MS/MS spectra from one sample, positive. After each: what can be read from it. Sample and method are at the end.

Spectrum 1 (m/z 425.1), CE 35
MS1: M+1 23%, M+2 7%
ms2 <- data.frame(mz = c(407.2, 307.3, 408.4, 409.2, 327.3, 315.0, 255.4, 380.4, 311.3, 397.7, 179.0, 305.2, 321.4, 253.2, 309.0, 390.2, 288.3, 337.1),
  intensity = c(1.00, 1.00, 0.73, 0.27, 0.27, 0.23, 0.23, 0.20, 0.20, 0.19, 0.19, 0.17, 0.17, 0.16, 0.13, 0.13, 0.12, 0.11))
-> Ion formula probably C22H26KO6+. This ion alone may not settle the call. Observed at 72.9 min.

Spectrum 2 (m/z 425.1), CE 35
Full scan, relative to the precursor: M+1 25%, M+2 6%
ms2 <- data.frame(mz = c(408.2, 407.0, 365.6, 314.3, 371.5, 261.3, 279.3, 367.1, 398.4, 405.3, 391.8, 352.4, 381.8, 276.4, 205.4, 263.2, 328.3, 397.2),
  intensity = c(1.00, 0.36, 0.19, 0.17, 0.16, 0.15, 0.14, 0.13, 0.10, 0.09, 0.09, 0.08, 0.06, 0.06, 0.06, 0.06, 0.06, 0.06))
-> Ion formula probably C22H26KO6+. This ion alone may not settle the call. Observed at 72.8 min.

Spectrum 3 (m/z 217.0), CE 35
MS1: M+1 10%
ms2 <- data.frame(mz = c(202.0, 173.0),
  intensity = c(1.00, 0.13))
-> Ion formula C12H9O4+; adduct and structure open. This scan alone may not settle the call. Observed at 72.7 min.

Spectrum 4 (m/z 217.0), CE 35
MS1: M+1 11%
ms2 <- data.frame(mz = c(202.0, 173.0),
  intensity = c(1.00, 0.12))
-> Ion formula C12H9O4+; adduct and structure open. This scan alone may not settle the call. Observed at 72.7 min.

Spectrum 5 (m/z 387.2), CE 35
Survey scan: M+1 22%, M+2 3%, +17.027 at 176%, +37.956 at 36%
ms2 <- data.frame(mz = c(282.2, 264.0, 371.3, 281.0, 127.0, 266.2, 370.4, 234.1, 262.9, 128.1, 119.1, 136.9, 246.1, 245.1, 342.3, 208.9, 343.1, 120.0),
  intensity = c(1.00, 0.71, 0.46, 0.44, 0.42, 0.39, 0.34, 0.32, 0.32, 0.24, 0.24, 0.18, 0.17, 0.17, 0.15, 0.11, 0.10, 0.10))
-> Ion formula probably C22H27O6+. The call may need more than this one scan. Observed at 72.6 min.

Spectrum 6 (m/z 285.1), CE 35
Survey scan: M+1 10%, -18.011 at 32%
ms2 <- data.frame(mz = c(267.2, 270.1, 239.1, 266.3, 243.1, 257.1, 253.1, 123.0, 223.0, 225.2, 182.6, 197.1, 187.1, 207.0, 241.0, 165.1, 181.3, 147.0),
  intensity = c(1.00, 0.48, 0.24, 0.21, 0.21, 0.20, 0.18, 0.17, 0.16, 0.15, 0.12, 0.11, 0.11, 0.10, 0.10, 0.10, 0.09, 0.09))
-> Ion formula probably C14H21O6+. The call may need more than this one scan. Observed at 72.9 min.

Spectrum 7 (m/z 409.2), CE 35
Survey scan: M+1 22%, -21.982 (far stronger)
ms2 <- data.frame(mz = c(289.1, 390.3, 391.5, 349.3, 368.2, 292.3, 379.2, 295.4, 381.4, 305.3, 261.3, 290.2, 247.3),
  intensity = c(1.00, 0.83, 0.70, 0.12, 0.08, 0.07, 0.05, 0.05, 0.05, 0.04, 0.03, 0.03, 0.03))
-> Ion formula probably C22H26NaO6+. This ion alone may not settle the call. Observed at 72.9 min.

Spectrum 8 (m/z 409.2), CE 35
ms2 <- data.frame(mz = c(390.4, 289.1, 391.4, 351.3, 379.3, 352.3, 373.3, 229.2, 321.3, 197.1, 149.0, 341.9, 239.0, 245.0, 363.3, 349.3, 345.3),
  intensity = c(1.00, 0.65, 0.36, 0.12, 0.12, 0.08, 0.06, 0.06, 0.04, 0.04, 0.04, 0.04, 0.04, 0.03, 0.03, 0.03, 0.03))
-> Ion formula probably C22H26NaO6+. This ion alone may not settle the call. The spectrum may be mixed. Observed at 72.9 min.

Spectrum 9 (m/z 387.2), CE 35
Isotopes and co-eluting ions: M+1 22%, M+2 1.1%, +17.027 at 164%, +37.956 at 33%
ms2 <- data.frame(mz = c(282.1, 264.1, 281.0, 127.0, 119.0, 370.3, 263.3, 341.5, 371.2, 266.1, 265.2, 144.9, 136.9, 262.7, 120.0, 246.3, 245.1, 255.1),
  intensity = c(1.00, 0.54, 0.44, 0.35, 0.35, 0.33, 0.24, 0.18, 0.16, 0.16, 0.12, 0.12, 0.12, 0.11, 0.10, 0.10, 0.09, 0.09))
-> Ion formula probably C22H27O6+. The call may need more than this one scan. Observed at 72.7 min.

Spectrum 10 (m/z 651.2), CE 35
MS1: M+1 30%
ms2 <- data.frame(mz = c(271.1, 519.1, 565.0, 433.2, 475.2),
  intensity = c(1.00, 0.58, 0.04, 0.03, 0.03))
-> Ion formula C29H31O17+; adduct and structure open. This scan alone may not settle the call. Observed at 73.0 min.

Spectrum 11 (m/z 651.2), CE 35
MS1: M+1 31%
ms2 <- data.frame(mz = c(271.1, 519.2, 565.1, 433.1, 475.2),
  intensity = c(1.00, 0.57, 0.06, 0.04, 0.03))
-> Ion formula C29H31O17+; adduct and structure open. This scan alone may not settle the call. Observed at 72.9 min.

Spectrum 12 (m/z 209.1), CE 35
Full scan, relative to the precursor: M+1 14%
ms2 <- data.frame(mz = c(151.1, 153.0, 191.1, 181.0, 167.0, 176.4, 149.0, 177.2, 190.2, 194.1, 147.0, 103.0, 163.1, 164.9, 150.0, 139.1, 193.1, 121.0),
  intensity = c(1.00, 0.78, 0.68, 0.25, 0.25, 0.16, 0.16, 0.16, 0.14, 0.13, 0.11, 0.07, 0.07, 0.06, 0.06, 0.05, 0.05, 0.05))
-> Ion formula probably C11H13O4+. This scan alone may not settle the call. Observed at 72.7 min.

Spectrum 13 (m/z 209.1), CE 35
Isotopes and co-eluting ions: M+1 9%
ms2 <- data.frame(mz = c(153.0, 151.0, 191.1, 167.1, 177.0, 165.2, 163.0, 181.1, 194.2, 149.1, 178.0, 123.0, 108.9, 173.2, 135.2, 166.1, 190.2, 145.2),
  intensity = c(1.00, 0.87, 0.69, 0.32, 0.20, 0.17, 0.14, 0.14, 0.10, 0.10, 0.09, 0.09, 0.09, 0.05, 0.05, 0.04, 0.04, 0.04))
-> Ion formula probably C11H13O4+. This scan alone may not settle the call. Observed at 72.8 min.

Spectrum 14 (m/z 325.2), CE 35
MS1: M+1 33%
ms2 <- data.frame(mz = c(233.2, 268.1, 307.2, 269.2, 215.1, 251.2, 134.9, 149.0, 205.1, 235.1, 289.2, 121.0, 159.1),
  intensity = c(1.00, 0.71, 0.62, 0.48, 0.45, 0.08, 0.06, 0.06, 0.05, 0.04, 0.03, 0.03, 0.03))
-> Ion formula C19H33O4+; adduct and structure open. This scan alone may not settle the call. Observed at 73.0 min.

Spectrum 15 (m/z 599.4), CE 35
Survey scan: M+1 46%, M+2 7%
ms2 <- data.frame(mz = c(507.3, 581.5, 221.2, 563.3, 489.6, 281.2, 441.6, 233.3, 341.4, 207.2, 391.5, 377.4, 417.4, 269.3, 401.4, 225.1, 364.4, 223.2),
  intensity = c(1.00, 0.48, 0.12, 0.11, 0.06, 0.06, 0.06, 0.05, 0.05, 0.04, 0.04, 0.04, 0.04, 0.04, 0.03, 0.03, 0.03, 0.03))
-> Ion formula probably C40H55O4+. The call may need more than this one scan. Observed at 72.9 min.

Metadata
Listed for the study as a whole: Petroselinum crispum, blank sample
Instrument: LTQ-FT (Thermo Fisher Scientific)
This injection: treatment: greenhouse grown, 15N labeled; organism: Petroselinum crispum; cultivar: Paramount; tissue: shoot
Data set: LC-MS analysis of parsley
